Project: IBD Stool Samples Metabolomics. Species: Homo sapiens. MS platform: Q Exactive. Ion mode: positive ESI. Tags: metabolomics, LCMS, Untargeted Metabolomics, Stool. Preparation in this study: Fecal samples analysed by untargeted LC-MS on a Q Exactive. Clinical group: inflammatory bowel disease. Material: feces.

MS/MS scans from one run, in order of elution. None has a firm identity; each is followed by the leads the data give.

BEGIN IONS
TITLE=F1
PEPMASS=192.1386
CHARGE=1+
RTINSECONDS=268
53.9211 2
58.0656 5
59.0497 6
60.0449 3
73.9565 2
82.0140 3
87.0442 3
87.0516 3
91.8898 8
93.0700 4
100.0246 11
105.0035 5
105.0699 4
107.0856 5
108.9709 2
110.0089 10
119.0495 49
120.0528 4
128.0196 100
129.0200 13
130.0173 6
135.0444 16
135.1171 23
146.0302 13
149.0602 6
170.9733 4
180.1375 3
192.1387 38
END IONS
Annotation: Ion formula probably C12H18NO+. Some main peaks are unassigned, so the spectrum may be mixed.

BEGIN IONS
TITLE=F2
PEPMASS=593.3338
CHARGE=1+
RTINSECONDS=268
124.0760 10 C7H10NO+
180.1022 100 C10H14NO2+
181.1056 10
303.1706 49 C17H23N2O3+
304.1740 9
343.1654 2
344.1725 3
468.2497 3
END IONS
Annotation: Tentatively Urobilinogen, CCC1=C(C)C(Cc2[nH]c(Cc3[nH]c(CC4NC(=O)C(C)=C4CC)c(C)c3CCC(=O)O)c(CCC(=O)O)c2C)NC1=O (C33H44N4O6, [M+H]+). Likely class: Tetrapyrroles and derivatives.
Candidates for C33H44N4O6 [M+H]+, with the chance of each: Urobilinogen, CCC1=C(C)C(Cc2[nH]c(Cc3[nH]c(CC4NC(=O)C(C)=C4CC)c(C)c3CCC(=O)O)c(CCC(=O)O)c2C)NC1=O (0.65); CCC1=C(C)C(Cc2[nH]c(Cc3[nH]c(CC4NC(=O)C(CC)=C4C)c(C)c3CCC(=O)O)c(CCC(=O)O)c2C)NC1=O (0.06); not listed (0.29)

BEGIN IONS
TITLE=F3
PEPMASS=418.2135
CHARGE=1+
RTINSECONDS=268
91.8894 2
111.0443 3
129.0549 3
130.0656 100 C9H8N+
131.0689 10
147.0657 2
152.0710 2
201.1128 5
229.1337 14 C14H17N2O+
271.1443 3
289.1549 71 C16H21N2O3+
290.1587 11
294.1365 3
301.1551 18 C17H21N2O3+
302.1584 3
418.2122 7 C25H28N3O3+ precursor
END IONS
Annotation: Ion C25H28N3O3+, likely [M+H]+ of C25H27N3O3; structure open.

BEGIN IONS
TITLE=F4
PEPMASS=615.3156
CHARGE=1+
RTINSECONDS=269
146.0581 13 C7H9NNaO+
184.0737 3
188.0688 6 C9H11NNaO2+
190.0842 4 C9H13NNaO2+
202.0845 73 C10H13NNaO2+
203.0880 6
206.2515 2
281.1625 3
294.3651 2
305.1303 2
312.1161 2
313.1525 100 C16H22N2NaO3+
313.8211 2
314.1557 15
325.1526 36 C17H22N2NaO3+
326.1554 6
END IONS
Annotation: Likely Urobilinogen, CCC1=C(C)C(Cc2[nH]c(Cc3[nH]c(CC4NC(=O)C(C)=C4CC)c(C)c3CCC(=O)O)c(CCC(=O)O)c2C)NC1=O (C33H44N4O6, [M+Na]+). Likely class: Tetrapyrroles and derivatives.
Candidates for C33H44N4O6 [M+Na]+, with the chance of each: Urobilinogen, CCC1=C(C)C(Cc2[nH]c(Cc3[nH]c(CC4NC(=O)C(C)=C4CC)c(C)c3CCC(=O)O)c(CCC(=O)O)c2C)NC1=O (0.73); CCC1=C(C)C(Cc2[nH]c(Cc3[nH]c(CC4NC(=O)C(CC)=C4C)c(C)c3CCC(=O)O)c(CCC(=O)O)c2C)NC1=O (0.08); not listed (0.19)

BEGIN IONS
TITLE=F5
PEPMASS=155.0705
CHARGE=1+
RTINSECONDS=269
51.9405 4
58.0656 4
65.0390 4 C5H5+ loss of C3H6O3
67.0547 11 C5H7+ loss of C3H4O3
69.0704 3
71.0495 10 C4H7O+ loss of C4H4O2
72.9375 9
81.0336 4
81.0702 3
90.9477 4
93.0701 3
95.0492 100 C6H7O+ loss of C2H4O2
95.0855 5
96.0525 7
96.0571 3
96.0810 4
97.0649 19 C6H9O+ loss of C2H2O2
103.9561 3
109.1014 4
110.0602 5
111.0443 5 C6H7O2+ loss of C2H4O
112.0522 4
113.1076 21
113.9639 24
114.0552 16
114.0915 7
123.0443 5 C7H7O2+ loss of CH4O
124.0524 3
125.0601 13 C7H9O2+ loss of CH2O
127.0756 24 C7H11O2+ loss of CO
131.9512 3
131.9748 8
137.0715 3
138.0556 3
149.9619 6
155.0706 27 C8H11O3+ precursor
END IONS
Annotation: Ion C8H11O3+, likely [M+H]+ of C8H10O3; structure open.

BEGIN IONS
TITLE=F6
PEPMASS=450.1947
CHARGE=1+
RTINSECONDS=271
54.0250 4
66.8973 5
70.0323 4
87.9020 5
95.9405 5
96.0114 5 CH6NO2S+
240.0327 9 C10H10NO4S+
266.0484 77 C12H12NO4S+
267.0514 7
272.1106 6 C16H18NOS+
280.0645 45 C13H14NO4S+
281.0676 8
282.0584 6
290.1205 43
291.1247 8
292.0640 33 C14H14NO4S+
293.0689 6
318.1170 7 C17H20NO3S+
336.1267 20 C17H22NO4S+
362.1424 96 C19H24NO4S+ loss of C4H8O2
363.1451 26
390.1356 7
408.1479 100 C20H26NO6S+ loss of C3H6
409.1507 23
414.3017 7
END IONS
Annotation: Ion formula probably C23H32NO6S+.

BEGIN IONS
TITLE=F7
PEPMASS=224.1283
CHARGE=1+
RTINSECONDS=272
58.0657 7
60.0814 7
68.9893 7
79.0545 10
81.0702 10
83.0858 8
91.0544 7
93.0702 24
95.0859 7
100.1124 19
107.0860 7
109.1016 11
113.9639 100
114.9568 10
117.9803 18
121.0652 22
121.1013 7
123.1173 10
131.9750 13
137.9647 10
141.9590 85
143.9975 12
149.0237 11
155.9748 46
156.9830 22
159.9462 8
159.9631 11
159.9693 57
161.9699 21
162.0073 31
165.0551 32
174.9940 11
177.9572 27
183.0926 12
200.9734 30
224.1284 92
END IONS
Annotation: Ion formula probably C12H18NO3+. The call may need more than this one scan. Some main peaks are unassigned, so the spectrum may be mixed.

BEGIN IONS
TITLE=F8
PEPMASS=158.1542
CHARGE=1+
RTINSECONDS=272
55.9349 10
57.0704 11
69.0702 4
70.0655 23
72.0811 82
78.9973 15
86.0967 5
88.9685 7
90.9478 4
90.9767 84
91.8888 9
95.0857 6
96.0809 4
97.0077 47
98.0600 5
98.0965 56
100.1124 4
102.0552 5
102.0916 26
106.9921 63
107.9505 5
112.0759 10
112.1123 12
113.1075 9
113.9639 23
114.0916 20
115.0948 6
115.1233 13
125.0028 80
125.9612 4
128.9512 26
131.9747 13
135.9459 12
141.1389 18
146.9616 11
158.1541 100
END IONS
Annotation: Ion formula probably C9H20NO+. Some main peaks are unassigned, so the spectrum may be mixed.

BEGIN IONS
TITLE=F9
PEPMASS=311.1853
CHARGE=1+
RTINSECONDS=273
57.0704 13 C4H9+
81.0701 7 C6H9+
90.9767 8
91.8884 7
95.0856 5 C7H11+
101.0261 4
107.0492 10 C7H7O+
107.9670 4
109.1013 5 C8H13+
111.0444 6 C6H7O2+
121.0287 11 C7H5O2+
121.0651 9 C8H9O+
129.9188 4
133.1018 7 C10H13+
147.0443 100 C9H7O2+
147.0811 4 C10H11O+
148.0478 26
149.0600 8 C9H9O2+
153.0550 7 C8H9O3+
154.9676 4
174.9669 4
187.9491 4
209.1176 83 C12H17O3+
210.1207 12
225.0911 9
226.0945 28
227.0979 8
237.1121 73 C13H17O4+ loss of C4H10O
238.1160 10
244.2355 5
255.1225 7 C13H19O5+ loss of C4H8
257.0121 4
286.0664 5
293.1760 5 C17H25O4+ loss of H2O
311.1855 6 C17H27O5+ precursor
END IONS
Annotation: Ion C17H27O5+, likely [M+H]+ of C17H26O5; structure open. This scan alone may not settle the call.

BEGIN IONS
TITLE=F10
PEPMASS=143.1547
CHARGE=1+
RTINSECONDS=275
55.0548 4
58.0656 4 C3H8N+ loss of C5H11N
62.9295 5
70.0130 2
72.0811 55 C4H10N+ loss of C4H9N
73.0844 2
79.0181 11
84.9599 40
85.0649 2
85.0762 10 C4H9N2+ loss of C4H10
86.0966 7 C5H12N+ loss of C3H7N
88.0232 5
91.8888 3
97.0077 2
98.0601 5
98.0965 13 C6H12N+ loss of C2H7N
100.1122 100 C6H14N+ loss of C2H5N
101.1156 7
102.9704 6
103.9557 9
113.1074 5 C6H13N2+ loss of C2H6
114.1154 96
115.1188 7
115.1227 2
116.9720 2
120.0238 8
121.9664 40
122.0196 3
126.1282 2
143.1547 23 C8H19N2+ precursor
END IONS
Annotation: Ion formula probably C8H19N2+.

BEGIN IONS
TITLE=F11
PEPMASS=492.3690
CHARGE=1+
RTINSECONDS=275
63.0841 5
90.9768 14
91.8889 13
100.0758 100 C5H10NO+
101.0602 8 C5H9O2+
118.0865 33 C5H12NO2+
149.0966 8 C10H13O+
156.0362 7
200.1291 15 C10H18NO3+
215.1798 11 C16H23+
220.9355 9
266.1758 7 C15H24NO3+
274.7570 8
278.1789 7
298.7017 6
323.3257 8
339.2697 13
340.2710 10
409.0608 7
423.0949 9
456.3471 67 C29H46NO3+ loss of 2 H2O
457.3518 22
474.3568 11
END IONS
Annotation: Tentatively Val-DCA, CC(C)C(NC(=O)CCC(C)C1CCC2C3CCC4CC(O)CCC4(C)C3CC(O)C12C)C(=O)O or a related isomer (C29H49NO5, [M+H]+). Likely class: Steroids and steroid derivatives.

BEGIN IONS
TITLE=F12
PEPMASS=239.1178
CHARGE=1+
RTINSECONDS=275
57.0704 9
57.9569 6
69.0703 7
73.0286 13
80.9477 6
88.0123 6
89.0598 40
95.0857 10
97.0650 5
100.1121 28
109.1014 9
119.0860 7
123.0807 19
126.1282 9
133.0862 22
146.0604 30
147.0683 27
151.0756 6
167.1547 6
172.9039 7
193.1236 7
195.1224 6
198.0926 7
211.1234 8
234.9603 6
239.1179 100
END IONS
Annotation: Ion formula probably C15H15N2O+. This scan alone may not settle the call.

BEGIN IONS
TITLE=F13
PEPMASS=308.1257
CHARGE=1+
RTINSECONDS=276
107.0493 4 C7H7O+
119.0494 2
121.0285 2
121.0652 4 C8H9O+
131.0495 8 C9H7O+
147.0444 70 C9H7O2+
148.0477 2
189.0548 2
225.0912 39 C15H13O2+ loss of C2H6NNaO
226.0945 3
308.1259 100 C17H19NNaO3+ precursor
END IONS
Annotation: Ion formula probably C17H19NNaO3+. This scan alone may not settle the call.

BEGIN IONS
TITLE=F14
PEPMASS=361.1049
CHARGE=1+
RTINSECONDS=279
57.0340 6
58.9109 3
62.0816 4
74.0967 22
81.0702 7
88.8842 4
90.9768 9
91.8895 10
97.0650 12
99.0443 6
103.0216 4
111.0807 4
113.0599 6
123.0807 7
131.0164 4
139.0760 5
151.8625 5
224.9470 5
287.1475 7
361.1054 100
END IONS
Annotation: Composition C20H18NaO5+; not identified further. Another ion of the same compound would help confirm this.

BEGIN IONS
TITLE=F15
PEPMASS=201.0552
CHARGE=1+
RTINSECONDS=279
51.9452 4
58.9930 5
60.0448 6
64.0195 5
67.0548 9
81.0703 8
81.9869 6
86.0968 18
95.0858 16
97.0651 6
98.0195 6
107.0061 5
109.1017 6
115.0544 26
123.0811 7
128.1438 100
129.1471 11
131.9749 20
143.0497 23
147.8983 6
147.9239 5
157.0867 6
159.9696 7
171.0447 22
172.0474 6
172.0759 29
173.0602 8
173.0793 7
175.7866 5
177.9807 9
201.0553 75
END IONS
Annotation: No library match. Formula: undetermined. Precursor loses CH2O to 171.0447, C3H2O3 to 115.0544. Low-mass fragments fit 123.0811 C8H11O+, 115.0544 C9H7+, 60.0448 C2H6NO+.

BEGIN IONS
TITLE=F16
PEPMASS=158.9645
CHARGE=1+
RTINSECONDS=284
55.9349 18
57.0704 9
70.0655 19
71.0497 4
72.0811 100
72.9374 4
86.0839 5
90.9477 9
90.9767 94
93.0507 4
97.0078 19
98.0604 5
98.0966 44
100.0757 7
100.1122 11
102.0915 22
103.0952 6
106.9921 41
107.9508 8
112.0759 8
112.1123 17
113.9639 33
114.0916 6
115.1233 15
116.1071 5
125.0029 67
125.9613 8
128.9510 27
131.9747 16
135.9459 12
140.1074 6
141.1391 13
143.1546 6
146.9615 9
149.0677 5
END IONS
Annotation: Reads as inorganic or metal-containing ion. This scan alone may not settle the call.
